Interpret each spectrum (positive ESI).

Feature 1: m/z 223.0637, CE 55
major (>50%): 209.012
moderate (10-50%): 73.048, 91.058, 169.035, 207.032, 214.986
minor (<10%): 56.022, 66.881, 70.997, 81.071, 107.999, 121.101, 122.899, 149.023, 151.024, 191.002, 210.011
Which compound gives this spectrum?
Reads as metal adduct ion. RT 0.5 min.

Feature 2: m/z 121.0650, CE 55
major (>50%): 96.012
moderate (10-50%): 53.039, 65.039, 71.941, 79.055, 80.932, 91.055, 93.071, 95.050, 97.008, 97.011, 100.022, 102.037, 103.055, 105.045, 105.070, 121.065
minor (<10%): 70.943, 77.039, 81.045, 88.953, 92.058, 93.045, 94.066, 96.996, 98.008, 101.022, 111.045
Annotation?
The ion is C8H9O+. A better scan would help confirm this. RT 0.5 min.

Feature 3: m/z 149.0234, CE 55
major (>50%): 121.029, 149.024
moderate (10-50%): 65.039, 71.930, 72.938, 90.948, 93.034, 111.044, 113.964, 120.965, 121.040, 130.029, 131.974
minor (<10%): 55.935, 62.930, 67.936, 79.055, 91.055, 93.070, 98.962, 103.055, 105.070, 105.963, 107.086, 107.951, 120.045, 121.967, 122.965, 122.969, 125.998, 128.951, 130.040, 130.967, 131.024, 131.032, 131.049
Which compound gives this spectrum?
The ion is C8H5O3+. RT 0.5 min.

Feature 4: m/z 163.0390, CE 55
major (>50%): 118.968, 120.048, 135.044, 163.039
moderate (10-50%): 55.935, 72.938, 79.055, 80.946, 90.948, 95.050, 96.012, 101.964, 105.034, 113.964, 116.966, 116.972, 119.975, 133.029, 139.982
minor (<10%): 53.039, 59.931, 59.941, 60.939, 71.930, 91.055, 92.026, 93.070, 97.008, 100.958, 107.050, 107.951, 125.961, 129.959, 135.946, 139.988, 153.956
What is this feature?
The ion is C9H7O3+. Some main peaks are unassigned, so the spectrum may be mixed. RT 0.6 min.

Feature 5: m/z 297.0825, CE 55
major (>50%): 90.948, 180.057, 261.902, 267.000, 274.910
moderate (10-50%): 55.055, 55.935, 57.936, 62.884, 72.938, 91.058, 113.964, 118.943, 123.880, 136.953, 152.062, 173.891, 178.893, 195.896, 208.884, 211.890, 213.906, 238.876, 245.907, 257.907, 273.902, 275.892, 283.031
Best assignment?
Reads as siloxane background ion. A better scan would help confirm this. RT 0.6 min.

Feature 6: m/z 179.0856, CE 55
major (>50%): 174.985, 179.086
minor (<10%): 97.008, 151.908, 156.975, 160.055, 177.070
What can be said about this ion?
The ion is C14H11+. A better scan would help confirm this. RT 0.6 min.

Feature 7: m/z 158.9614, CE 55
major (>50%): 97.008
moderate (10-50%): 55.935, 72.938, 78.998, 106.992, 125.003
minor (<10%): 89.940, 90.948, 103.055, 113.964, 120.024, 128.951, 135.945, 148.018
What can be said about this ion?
Reads as inorganic or metal-containing ion. A better scan would help confirm this. RT 0.7 min.

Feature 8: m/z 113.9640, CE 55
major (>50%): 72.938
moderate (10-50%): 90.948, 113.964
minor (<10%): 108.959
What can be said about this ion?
Probably not a sample metabolite as such: iron adduct ion, FeC2H4NO+. RT 0.8 min.

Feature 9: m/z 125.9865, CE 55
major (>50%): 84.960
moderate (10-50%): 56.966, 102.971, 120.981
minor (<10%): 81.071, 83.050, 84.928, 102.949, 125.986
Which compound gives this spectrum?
Probably not a sample metabolite as such: calcium adduct ion, CaC3H4NO2+. RT 0.8 min.

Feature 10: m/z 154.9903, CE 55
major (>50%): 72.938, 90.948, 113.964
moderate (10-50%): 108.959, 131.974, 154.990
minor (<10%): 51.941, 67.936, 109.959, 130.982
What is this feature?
Reads as inorganic or metal-containing ion. RT 0.8 min.

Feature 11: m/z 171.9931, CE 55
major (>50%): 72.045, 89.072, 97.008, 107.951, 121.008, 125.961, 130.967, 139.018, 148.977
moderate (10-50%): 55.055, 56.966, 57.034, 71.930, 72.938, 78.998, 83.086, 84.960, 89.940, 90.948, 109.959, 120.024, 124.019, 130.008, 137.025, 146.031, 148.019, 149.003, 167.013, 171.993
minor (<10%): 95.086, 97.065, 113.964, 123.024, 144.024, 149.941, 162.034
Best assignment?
Reads as inorganic or metal-containing ion. RT 0.8 min.

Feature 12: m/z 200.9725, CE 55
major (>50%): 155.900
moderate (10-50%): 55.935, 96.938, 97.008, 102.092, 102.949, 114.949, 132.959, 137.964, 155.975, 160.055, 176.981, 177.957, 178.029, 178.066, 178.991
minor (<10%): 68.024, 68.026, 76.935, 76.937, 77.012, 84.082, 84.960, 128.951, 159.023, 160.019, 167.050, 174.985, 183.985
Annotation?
Reads as inorganic or metal-containing ion. RT 0.8 min.

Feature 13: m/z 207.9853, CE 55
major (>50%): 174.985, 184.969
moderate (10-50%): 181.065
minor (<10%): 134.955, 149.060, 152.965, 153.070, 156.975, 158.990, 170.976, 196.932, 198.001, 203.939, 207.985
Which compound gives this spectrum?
Reads as inorganic or metal-containing ion. RT 0.8 min.

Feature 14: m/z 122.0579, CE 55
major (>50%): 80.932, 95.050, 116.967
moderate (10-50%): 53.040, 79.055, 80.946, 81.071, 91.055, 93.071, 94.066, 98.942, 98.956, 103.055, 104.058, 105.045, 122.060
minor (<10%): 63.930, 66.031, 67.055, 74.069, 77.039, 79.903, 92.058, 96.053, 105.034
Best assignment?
Likely formula C7H7NO ([M+H]+, ion C7H8NO+). Some main peaks are unassigned, so the spectrum may be mixed. RT 0.8 min.

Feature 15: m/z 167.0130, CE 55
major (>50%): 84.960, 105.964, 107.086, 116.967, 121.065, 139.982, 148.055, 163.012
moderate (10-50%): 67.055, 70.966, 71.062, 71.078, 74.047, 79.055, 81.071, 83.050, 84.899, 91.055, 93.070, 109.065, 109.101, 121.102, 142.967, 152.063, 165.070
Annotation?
Reads as inorganic or metal-containing ion. A better scan would help confirm this. RT 0.8 min.

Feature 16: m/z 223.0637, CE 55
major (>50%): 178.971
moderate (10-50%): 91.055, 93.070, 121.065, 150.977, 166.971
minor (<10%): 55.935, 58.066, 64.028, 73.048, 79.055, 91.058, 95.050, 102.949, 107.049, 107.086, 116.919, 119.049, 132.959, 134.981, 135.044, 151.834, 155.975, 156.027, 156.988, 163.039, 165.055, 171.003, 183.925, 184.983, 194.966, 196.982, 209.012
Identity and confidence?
Small ions: 121.065 C8H9O+, 93.070 C7H9+, 91.055 C7H7+, 79.055 C6H7+. Commonly read as 91.055 (benzyl or tropylium), though other structures fit. The spectrum may be mixed. RT 0.8 min.

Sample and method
Sample origin: Bacteroides thetaiotaomicron
Mass spectrometer: Thermo Q-Exactive HF
Study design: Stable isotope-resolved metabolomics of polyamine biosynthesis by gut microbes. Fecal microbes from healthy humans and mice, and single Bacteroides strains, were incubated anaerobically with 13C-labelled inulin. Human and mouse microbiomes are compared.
Strain: ATCC 29148
Method: Fmoc-derivatization-LC-HRMS
Time: 24 h
Treatment: 13C-labelled inulin tracer
Material: microbial cells
Data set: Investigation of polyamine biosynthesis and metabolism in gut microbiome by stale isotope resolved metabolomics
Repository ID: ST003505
